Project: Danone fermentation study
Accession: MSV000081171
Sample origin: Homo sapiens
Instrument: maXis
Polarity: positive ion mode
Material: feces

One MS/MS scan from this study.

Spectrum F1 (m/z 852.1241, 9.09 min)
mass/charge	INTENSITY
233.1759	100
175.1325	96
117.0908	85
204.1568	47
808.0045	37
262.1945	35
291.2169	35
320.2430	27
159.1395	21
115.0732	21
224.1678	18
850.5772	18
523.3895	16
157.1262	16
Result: No confident match or formula.
